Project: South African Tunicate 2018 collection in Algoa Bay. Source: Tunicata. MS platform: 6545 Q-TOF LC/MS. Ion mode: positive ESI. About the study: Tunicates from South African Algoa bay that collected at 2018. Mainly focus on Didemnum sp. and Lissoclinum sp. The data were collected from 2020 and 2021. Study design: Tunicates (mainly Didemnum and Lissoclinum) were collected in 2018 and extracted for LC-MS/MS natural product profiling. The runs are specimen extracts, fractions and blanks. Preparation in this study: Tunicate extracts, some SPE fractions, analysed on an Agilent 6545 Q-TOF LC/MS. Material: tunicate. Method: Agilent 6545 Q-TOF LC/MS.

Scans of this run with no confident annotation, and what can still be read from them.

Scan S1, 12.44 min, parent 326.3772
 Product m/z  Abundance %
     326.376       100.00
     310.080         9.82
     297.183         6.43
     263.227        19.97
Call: Best ion formula, uncertain: C22H48N+. This scan alone may not settle the call.

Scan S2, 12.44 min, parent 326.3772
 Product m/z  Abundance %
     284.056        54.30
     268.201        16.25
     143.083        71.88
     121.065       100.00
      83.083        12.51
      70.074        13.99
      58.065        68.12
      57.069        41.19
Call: Composition C22H48N+; not identified further. This scan alone may not settle the call. Much of the strong signal is not assigned to this ion.

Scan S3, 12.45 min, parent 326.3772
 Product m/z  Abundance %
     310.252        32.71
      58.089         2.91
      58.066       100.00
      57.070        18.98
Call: Best ion formula, uncertain: C22H48N+.

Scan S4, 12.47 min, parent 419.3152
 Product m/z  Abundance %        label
     313.285         5.21
     268.213         2.28
     149.022        71.78    C8H5O3+
      89.059        10.62
      85.102        44.09     C6H13+
      72.087        22.88
      71.086       100.00     C5H11+
      57.069         3.63
Call: [M+H]+ of C26H42O4; a weak lead is Diisononyl phthalate, CC(C)CCCCCCOC(=O)c1ccccc1C(=O)OCCCCCCC(C)C or something close to it. This scan alone may not settle the call.
Candidates for C26H42O4 [M+H]+, with the chance of each: Diisononyl phthalate, CC(C)CCCCCCOC(=O)c1ccccc1C(=O)OCCCCCCC(C)C: 52%; Octyl decyl phthalate, CCCCCCCCCCOC(=O)c1ccccc1C(=O)OCCCCCCCC: 9%; Dinonyl phthalate, CCCCCCCCCOC(=O)c1ccccc1C(=O)OCCCCCCCCC: 5%; none of these: 34%

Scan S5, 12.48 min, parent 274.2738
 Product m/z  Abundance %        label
     274.273       100.00  precursor
     212.236         8.40 C14H30N+ (loss of C2H6O2)
      71.087        13.55
      70.065        48.24     C4H8N+
Call: Composition C16H36NO2+; not identified further.
Candidates for C16H32O2 [M+NH4]+, with the chance of each: Ethyl myristate, CCCCCCCCCCCCCC(=O)OCC: 26%; Butyl laurate, CCCCCCCCCCCC(=O)OCCCC: 10%; Octyl octanoate, CCCCCCCCOC(=O)CCCCCCC: 7%; none of these: 57%

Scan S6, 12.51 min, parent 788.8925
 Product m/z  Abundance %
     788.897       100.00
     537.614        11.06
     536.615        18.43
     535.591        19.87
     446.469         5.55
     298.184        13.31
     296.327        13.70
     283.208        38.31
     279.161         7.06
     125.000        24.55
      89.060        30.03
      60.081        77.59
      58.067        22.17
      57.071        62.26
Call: Likely methyl(trioctadecyl)azanium, CCCCCCCCCCCCCCCCCC[N+](C)(CCCCCCCCCCCCCCCCCC)CCCCCCCCCCCCCCCCCC or a close isomer (C55H114N, [M]+).

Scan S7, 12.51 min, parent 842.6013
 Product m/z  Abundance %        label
     842.598       100.00  precursor
     802.182         1.12
     784.527         7.97 C44H76NNaO7P+ (loss of C4H10)
     783.547         8.25
     743.498         3.59 C42H73NaO7P+ (loss of C6H13N)
     708.369         2.23
     707.484         2.80
     707.356         2.47
     660.646         8.03 C47H82N+ (loss of CH4NaO7P)
     659.545         5.36
     631.387        19.74
     628.460        19.18
     592.967         1.90
     584.516         5.80
     425.327        10.13
     411.292         2.71
     185.163         1.57
     185.134        24.39
     184.072         2.26
      57.069        30.22      C4H9+
Call: C48H86NNaO7P+; most likely C48H86NO7P as [M+Na]+. No structure assigned. Class: Glycerophospholipids. Another ion of the same compound would help confirm this.

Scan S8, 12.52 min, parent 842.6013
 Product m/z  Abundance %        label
     785.539        25.49
     783.538        29.49
     684.555        20.23
     660.537        17.32
     660.495        29.42
     659.538        79.79
     637.553        31.32
     559.352        16.76
     488.281        18.07
     341.174         8.43
     337.270        36.74 C19H38NaO3+
     333.237        26.25
     311.170        33.40
     184.074        40.87
     146.983       100.00
     121.102        54.00     C9H13+
     109.063        14.12  C5H10NaO+
      97.102        52.20     C7H13+
      86.097        72.12    C5H12N+
      85.100        29.44     C6H13+
      71.087        48.80
      58.073        16.42
Call: C48H86NNaO7P+; most likely C48H86NO7P as [M+Na]+. No structure assigned. Another ion of the same compound would help confirm this.

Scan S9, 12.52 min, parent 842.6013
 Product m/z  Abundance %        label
     632.500        12.20
     603.375        51.95 C33H57NaO6P+
     558.362        40.14
     368.211        13.24
     184.069        59.18
     175.137        39.06
     147.986        38.67
     146.978        64.31
     146.108        11.53
     135.080        31.54    C9H11O+
     123.080         9.41    C8H11O+
     105.068        81.79
      99.115        74.37
      97.102        80.08     C7H13+
      95.085        85.45     C7H11+
      91.055        14.15      C7H7+
      86.096        84.81    C5H12N+
      85.102        40.43     C6H13+
      71.086       100.00     C5H11+
      57.069        10.86
      57.033        85.25     C3H5O+
      55.017        86.18     C3H3O+
Call: C48H86NNaO7P+; most likely C48H86NO7P as [M+Na]+. No structure assigned. Class: Glycerophospholipids. Another ion of the same compound would help confirm this.

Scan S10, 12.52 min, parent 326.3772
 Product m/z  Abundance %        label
     326.379       100.00  precursor
     251.180         7.19
      57.070        24.61      C4H9+
Call: [M]+ of C22H48N; a weak lead is Didecyl-dimethylammonium, CCCCCCCCCC[N+](C)(C)CCCCCCCCCC or something close to it. Class: Organonitrogen compounds. This scan alone may not settle the call.
Candidates for C22H48N [M]+, with the chance of each: Didecyl-dimethylammonium, CCCCCCCCCC[N+](C)(C)CCCCCCCCCC: 53%; none of these: 47%

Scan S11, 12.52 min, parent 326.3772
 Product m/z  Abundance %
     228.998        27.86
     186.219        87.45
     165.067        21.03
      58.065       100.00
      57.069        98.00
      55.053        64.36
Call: Composition C22H48N+; not identified further. This scan alone may not settle the call.

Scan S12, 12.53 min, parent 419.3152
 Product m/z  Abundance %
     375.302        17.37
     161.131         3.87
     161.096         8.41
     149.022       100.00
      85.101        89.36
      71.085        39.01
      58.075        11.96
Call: Composition C26H43O4+; not identified further. This scan alone may not settle the call.

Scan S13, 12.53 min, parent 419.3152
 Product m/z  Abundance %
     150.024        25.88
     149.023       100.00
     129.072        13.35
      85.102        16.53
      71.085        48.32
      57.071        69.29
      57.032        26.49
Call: By mass alone: 85.102 C6H13+, 71.085 C5H11+, 57.071 C4H9+. Formula: undetermined. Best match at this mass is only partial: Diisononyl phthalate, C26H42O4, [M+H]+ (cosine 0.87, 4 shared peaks).

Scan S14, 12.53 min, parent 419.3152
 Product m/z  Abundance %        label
     296.231        26.66
     150.027        15.93
     149.023       100.00    C8H5O3+
     121.031         8.65
      65.039         5.91      C5H5+
      57.070        99.27      C4H9+
Call: C26H43O4+; most likely C26H42O4 as [M+H]+. No structure assigned. Class: Benzene and substituted derivatives.
Candidates for C26H42O4 [M+H]+, with the chance of each: Diisononyl phthalate, CC(C)CCCCCCOC(=O)c1ccccc1C(=O)OCCCCCCC(C)C: 25%; Bis(3,5,5-trimethylhexyl) phthalate, CC(CCOC(=O)c1ccccc1C(=O)OCCC(C)CC(C)(C)C)CC(C)(C)C: 9%; CC(C)CCCCCCCCOC(=O)c1ccccc1C(=O)OCCCCC(C)C: 9%; CC(C)CCCCCCCOC(=O)c1ccccc1C(=O)OCCCCCC(C)C: 7%; Octyl decyl phthalate, CCCCCCCCCCOC(=O)c1ccccc1C(=O)OCCCCCCCC: 5%; none of these: 45%

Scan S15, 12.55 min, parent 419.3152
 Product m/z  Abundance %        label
     182.126        13.23
     151.029        11.55
     149.022       100.00    C8H5O3+
     131.087        10.46
     121.027         5.54
      87.043        26.00
      71.084        14.92
      57.069        41.60      C4H9+
Call: Composition C26H43O4+; not identified further. Class: Benzene and substituted derivatives. This scan alone may not settle the call.
Candidates for C26H42O4 [M+H]+, with the chance of each: Diisononyl phthalate, CC(C)CCCCCCOC(=O)c1ccccc1C(=O)OCCCCCCC(C)C: 23%; Octyl decyl phthalate, CCCCCCCCCCOC(=O)c1ccccc1C(=O)OCCCCCCCC: 7%; bis(4,5-dimethylheptyl) benzene-1,2-dicarboxylate, CCC(C)C(C)CCCOC(=O)c1ccccc1C(=O)OCCCC(C)C(C)CC: 6%; Dinonyl phthalate, CCCCCCCCCOC(=O)c1ccccc1C(=O)OCCCCCCCCC: 4%; CC(C)CCCCCCCCCCCOC(=O)c1ccccc1C(=O)OCC(C)C: 3%; none of these: 57%

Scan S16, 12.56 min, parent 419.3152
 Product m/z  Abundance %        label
     334.251        51.32 C21H34O3+•
     149.023        92.24    C8H5O3+
      93.034       100.00     C6H5O+
      65.040        87.40
      57.070        36.94      C4H9+
Call: C26H43O4+; most likely C26H42O4 as [M+H]+. No structure assigned.
Candidates for C26H42O4 [M+H]+, with the chance of each: Diisononyl phthalate, CC(C)CCCCCCOC(=O)c1ccccc1C(=O)OCCCCCCC(C)C: 26%; Octyl decyl phthalate, CCCCCCCCCCOC(=O)c1ccccc1C(=O)OCCCCCCCC: 7%; Bis(3,5,5-trimethylhexyl) phthalate, CC(CCOC(=O)c1ccccc1C(=O)OCCC(C)CC(C)(C)C)CC(C)(C)C: 5%; Dinonyl phthalate, CCCCCCCCCOC(=O)c1ccccc1C(=O)OCCCCCCCCC: 5%; none of these: 57%

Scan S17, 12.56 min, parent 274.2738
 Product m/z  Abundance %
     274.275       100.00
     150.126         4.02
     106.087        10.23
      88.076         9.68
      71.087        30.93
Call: C16H36NO2+; most likely C16H35NO2 as [M+H]+. No structure assigned.

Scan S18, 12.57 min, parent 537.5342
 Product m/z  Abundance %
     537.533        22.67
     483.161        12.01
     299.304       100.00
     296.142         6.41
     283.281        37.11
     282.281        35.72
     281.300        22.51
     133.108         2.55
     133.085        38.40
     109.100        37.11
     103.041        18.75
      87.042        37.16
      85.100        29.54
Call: C34H69N2O2+; most likely C34H68N2O2 as [M+H]+. No structure assigned.

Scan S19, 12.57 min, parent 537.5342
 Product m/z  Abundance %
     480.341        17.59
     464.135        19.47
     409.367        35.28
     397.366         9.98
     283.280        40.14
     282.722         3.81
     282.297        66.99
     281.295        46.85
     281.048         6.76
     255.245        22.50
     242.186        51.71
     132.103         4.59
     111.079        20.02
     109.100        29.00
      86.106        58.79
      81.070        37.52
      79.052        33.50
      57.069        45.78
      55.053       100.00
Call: Composition C34H69N2O2+; not identified further. This scan alone may not settle the call.

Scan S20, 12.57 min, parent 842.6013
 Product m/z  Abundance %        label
     842.593        16.92  precursor
     784.532        25.29
     783.526       100.00 C45H77NaO7P+ (loss of C3H9N)
     780.617        13.09
     777.516        19.31
     774.576        10.96
     700.521         9.52
     687.497        11.91
     660.544         9.26
     659.540        22.75
     437.358        17.36 C25H50NaO4+
     330.206        37.48
     325.196        14.11    C25H25+
     253.179        24.10  C15H25O3+
     251.125        11.22 C12H20NaO4+
     245.157        13.40
     169.098        28.20
     168.062        20.90
     146.982        62.01 C2H5NaO4P+
     123.938        26.51
      95.084         9.95
      83.085        35.82     C6H11+
Call: Best ion formula, uncertain: C48H86NNaO7P+.

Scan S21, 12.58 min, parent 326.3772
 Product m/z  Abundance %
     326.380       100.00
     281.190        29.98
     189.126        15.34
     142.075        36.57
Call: Best ion formula, uncertain: C22H48N+. This scan alone may not settle the call.

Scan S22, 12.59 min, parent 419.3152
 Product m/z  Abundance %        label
     405.351         7.20
     199.149         7.05
     168.035        13.02
     150.028        13.06
     149.023        87.60    C8H5O3+
     121.099        12.15
      85.102        42.63
      72.089         5.10
      71.086       100.00     C5H11+
      57.069        14.84      C4H9+
Call: C26H43O4+; most likely C26H42O4 as [M+H]+. No structure assigned. This scan alone may not settle the call.
Candidates for C26H42O4 [M+H]+, with the chance of each: Diisononyl phthalate, CC(C)CCCCCCOC(=O)c1ccccc1C(=O)OCCCCCCC(C)C: 30%; 2-octadecoxycarbonylbenzoic acid, CCCCCCCCCCCCCCCCCCOC(=O)c1ccccc1C(=O)O: 5%; Octyl decyl phthalate, CCCCCCCCCCOC(=O)c1ccccc1C(=O)OCCCCCCCC: 4%; Dinonyl phthalate, CCCCCCCCCOC(=O)c1ccccc1C(=O)OCCCCCCCCC: 3%; none of these: 58%
